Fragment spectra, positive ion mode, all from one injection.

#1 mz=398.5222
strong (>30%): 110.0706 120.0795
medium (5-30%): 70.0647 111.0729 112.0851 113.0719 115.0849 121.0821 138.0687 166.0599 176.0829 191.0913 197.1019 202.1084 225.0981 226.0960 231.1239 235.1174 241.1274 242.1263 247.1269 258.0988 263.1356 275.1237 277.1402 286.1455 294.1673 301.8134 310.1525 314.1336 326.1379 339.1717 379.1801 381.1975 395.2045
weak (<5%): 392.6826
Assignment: Small ions: 113.0719 C5H9N2O+, 70.0647 C4H8N+. Possible markers: 70.0647 (proline immonium). Elutes at 209 s.

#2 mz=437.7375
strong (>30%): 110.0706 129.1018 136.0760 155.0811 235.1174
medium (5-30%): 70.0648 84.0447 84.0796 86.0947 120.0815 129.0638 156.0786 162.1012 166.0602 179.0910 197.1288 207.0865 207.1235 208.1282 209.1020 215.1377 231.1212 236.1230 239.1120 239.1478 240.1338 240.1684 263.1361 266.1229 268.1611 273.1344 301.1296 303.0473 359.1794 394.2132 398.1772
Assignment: Small ions: 120.0815 C8H10N+, 84.0447 C4H6NO+, 70.0648 C4H8N+. Possible markers: 120.0815 (phenylalanine immonium), 70.0648 (proline immonium). Elutes at 217 s.

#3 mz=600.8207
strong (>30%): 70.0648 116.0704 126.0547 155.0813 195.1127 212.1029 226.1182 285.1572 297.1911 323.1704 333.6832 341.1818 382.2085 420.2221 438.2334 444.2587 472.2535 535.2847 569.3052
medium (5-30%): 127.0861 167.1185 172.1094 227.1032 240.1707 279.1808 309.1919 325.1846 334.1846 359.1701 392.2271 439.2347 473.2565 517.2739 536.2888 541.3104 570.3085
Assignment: Small ions: 116.0704 C5H10NO2+, 70.0648 C4H8N+. Possible markers: 70.0648 (proline immonium). Elutes at 225 s.

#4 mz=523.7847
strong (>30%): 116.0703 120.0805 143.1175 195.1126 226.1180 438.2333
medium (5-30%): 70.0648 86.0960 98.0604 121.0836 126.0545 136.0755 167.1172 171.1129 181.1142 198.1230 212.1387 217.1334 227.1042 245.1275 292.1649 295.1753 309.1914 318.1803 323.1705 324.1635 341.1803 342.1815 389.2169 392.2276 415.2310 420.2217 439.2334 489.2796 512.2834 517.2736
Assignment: Small ions: 116.0703 C5H10NO2+, 86.0960 C5H12N+, 70.0648 C4H8N+. Possible markers: 70.0648 (proline immonium). Elutes at 225 s.

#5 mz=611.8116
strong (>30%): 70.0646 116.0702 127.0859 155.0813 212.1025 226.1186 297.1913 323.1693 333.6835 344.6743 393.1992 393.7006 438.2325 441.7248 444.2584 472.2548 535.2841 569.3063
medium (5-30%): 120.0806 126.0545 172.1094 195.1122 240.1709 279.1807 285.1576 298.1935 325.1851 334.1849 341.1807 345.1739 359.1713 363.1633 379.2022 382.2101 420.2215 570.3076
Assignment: Small ions: 116.0702 C5H10NO2+, 70.0646 C4H8N+. Possible markers: 70.0646 (proline immonium). Elutes at 226 s.

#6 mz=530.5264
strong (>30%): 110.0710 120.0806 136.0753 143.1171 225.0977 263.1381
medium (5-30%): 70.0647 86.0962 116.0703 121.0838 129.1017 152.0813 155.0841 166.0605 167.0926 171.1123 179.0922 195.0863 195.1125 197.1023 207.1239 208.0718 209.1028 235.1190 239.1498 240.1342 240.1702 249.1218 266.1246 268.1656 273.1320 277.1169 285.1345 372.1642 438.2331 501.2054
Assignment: Small ions: 116.0703 C5H10NO2+, 86.0962 C5H12N+, 70.0647 C4H8N+. Possible markers: 86.0962 (leucine or isoleucine immonium), 70.0647 (proline immonium). Elutes at 227 s.

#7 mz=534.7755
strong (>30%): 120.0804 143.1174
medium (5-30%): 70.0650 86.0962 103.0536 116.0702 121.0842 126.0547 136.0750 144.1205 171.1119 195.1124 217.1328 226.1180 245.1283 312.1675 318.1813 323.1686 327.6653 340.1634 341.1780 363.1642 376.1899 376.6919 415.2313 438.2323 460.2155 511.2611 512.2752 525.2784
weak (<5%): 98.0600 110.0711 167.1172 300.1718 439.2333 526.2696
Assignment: Small ions: 116.0702 C5H10NO2+, 86.0962 C5H12N+, 70.0650 C4H8N+. Elutes at 228 s.

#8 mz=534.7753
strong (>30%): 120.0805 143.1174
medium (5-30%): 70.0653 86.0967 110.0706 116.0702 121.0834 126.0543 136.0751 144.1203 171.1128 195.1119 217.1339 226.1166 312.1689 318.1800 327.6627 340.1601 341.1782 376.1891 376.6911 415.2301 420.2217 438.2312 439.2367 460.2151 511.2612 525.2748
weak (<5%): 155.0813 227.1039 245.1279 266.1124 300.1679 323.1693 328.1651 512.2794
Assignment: Small ions: 116.0702 C5H10NO2+, 86.0967 C5H12N+, 70.0653 C4H8N+. Elutes at 228 s.

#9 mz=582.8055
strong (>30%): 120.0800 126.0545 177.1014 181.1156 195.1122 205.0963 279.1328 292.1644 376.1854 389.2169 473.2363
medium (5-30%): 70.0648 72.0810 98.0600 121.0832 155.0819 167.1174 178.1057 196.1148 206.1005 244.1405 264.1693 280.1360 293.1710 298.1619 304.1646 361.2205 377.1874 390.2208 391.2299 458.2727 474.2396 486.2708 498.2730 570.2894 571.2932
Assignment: Small ions: 72.0810 C4H10N+, 70.0648 C4H8N+. Possible markers: 70.0648 (proline immonium). Elutes at 229 s.

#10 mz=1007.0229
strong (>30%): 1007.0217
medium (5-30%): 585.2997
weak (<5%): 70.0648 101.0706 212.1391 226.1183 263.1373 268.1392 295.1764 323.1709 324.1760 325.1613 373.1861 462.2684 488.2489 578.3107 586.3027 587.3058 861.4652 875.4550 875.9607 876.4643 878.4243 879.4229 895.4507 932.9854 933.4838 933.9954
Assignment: Small ions: 101.0706 C4H9N2O+, 70.0648 C4H8N+. Elutes at 234 s.

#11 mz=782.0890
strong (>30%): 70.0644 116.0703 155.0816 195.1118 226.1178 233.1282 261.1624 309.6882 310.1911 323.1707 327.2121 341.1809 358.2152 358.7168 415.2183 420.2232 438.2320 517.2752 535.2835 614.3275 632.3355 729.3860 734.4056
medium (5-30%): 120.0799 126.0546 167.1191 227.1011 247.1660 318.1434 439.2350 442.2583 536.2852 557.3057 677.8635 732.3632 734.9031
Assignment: Small ions: 167.1191 C9H15N2O+, 116.0703 C5H10NO2+, 70.0644 C4H8N+. Possible markers: 70.0644 (proline immonium). Elutes at 235 s.

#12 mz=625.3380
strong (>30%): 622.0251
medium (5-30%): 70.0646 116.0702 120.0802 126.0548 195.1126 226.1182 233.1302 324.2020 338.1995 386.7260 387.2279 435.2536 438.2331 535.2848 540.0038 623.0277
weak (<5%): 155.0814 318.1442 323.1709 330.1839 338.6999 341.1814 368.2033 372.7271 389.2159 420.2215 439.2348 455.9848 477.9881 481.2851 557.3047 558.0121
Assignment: Small ions: 116.0702 C5H10NO2+, 70.0646 C4H8N+. Elutes at 237 s.

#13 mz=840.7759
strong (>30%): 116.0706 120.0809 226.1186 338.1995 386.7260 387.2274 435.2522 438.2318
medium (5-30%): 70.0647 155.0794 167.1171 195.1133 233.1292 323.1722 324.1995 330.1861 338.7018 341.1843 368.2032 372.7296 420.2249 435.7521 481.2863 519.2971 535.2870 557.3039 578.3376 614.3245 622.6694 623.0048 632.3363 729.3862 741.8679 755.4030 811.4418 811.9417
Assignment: Small ions: 120.0809 C8H10N+, 116.0706 C5H10NO2+, 70.0647 C4H8N+. Possible markers: 120.0809 (phenylalanine immonium), 70.0647 (proline immonium). Elutes at 239 s.

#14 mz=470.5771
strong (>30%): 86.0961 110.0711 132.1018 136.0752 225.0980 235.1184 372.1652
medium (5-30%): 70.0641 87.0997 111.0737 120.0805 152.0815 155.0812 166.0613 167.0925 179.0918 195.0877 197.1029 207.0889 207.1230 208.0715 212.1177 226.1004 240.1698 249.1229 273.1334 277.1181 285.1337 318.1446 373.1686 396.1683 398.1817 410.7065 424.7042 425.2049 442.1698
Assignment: Small ions: 110.0711 C5H8N3+, 86.0961 C5H12N+. Possible markers: 110.0711 (histidine immonium), 86.0961 (leucine or isoleucine immonium). Elutes at 240 s.

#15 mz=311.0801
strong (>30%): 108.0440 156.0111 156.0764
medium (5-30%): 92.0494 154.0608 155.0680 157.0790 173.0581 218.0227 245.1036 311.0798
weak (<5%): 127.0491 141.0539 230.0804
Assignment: [M+H]+ of C12H14N4O4S, probably Sulfadimethoxine, COc1cc(NS(=O)(=O)c2ccc(N)cc2)nc(OC)n1. Estimated probability 0.79. Elutes at 242 s.
Ranked candidates for C12H14N4O4S [M+H]+: Sulfadimethoxine, COc1cc(NS(=O)(=O)c2ccc(N)cc2)nc(OC)n1 (79%); sulphamoprine, COc1cc(OC)nc(NS(=O)(=O)c2ccc(N)cc2)n1 (9%); Sulfadoxine, COc1ncnc(NS(=O)(=O)c2ccc(N)cc2)c1OC (5%); not listed (7%)
Fragment ions: 92.0494 C6H6N+ (*c1ccc(N)cc1); 108.0440 C6H6NO+; 154.0608 C6H8N3O2+ (*Nc1cc(OC)nc(OC)n1); 156.0111 C6H6NO2S+ (*S(=O)(=O)c1ccc(N)cc1); 156.0764 C6H10N3O2+ (*Nc1cc(OC)nc(OC)n1); 218.0227 C6H8N3O4S+ (*S(=O)(=O)Nc1cc(OC)nc(OC)n1); 245.1036 C12H13N4O2+ loss of H2O2S; 311.0798 C12H15N4O4S+ (precursor)

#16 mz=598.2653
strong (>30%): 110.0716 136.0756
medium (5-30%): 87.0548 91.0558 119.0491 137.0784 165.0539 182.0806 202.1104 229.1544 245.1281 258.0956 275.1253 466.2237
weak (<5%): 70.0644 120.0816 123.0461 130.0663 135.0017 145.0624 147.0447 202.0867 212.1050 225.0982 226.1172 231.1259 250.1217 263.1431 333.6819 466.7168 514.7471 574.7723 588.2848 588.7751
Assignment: Small ions: 91.0558 C7H7+, 87.0548 C3H7N2O+. Elutes at 244 s.

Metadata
Organism or sample type: Homo sapiens
MS platform: maXis
Time: time point 8
Material: saliva
Method: Vials
Extract: methanol
Dataset: SEED - Saliva Metabolomics
Tags: SEED, Saliva
Repository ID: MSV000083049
